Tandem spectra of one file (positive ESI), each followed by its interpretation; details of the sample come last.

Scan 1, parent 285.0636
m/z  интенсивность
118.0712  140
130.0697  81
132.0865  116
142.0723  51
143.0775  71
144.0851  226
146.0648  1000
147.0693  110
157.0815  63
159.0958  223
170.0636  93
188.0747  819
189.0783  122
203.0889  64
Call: Tentative composition C11H14N2O5P+. This scan alone may not settle the call. Some main peaks are unassigned, so the spectrum may be mixed. RT 1.3 min.

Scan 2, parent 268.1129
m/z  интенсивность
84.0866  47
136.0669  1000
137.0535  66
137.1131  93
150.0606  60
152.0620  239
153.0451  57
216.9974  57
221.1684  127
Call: Candidate ion formulas, none certain: C12H18N3O2S+ (score 0.14, explains 51%). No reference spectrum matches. RT 0.7 min.

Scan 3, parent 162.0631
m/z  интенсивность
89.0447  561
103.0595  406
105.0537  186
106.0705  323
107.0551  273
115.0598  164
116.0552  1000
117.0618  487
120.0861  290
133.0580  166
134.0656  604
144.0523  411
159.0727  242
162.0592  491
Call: Mass differences fit H2O to 144.0523. No formula scored well. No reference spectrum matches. RT 0.9 min.

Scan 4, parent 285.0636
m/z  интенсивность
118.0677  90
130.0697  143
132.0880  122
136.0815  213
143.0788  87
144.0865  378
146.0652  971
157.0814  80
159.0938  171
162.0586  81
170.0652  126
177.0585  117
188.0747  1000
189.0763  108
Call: Tentative composition C11H14N2O5P+. Some main peaks are unassigned, so the spectrum may be mixed. RT 0.9 min.

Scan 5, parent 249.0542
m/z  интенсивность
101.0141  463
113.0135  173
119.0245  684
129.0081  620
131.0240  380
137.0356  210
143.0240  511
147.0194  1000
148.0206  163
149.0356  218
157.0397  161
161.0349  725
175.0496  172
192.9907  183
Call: Mass differences fit C4H8 to 192.9907. No formula scored well. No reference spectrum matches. RT 0.4 min.

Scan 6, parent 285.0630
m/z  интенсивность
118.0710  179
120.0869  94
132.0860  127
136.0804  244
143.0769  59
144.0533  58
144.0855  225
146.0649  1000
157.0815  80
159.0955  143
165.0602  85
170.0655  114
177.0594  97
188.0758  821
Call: Tentative composition C11H14N2O5P+. Some main peaks are unassigned, so the spectrum may be mixed. RT 1.0 min.

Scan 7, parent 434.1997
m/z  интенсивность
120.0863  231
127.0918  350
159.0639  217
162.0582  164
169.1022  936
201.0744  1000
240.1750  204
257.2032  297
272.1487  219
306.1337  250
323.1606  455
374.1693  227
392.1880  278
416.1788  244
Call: Mass differences fit C2H2O to 392.1880, C6H10O5 to 272.1487. No formula scored well. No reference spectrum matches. RT 0.9 min.

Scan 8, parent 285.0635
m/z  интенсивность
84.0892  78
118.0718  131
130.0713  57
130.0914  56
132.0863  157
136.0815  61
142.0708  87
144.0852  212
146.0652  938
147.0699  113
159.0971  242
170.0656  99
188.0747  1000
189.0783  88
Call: Tentative composition C11H14N2O5P+. This scan alone may not settle the call. Some main peaks are unassigned, so the spectrum may be mixed. RT 1.4 min.

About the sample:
Species: Mus musculus
Instrument: impact
Preparation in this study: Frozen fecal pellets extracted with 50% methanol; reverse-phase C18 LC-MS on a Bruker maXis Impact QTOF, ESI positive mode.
This injection: health: Chagas disease (infected); latitude and longitude as deposited: 32.84 N, 117.26 W; treatment: Trypanosoma cruzi infection (CL+Luc); infection phase: post; extract: 50% methanol; material: feces; time: day 3 post-infection; method: LC-MS C18 positive ESI, maXis Impact
Repository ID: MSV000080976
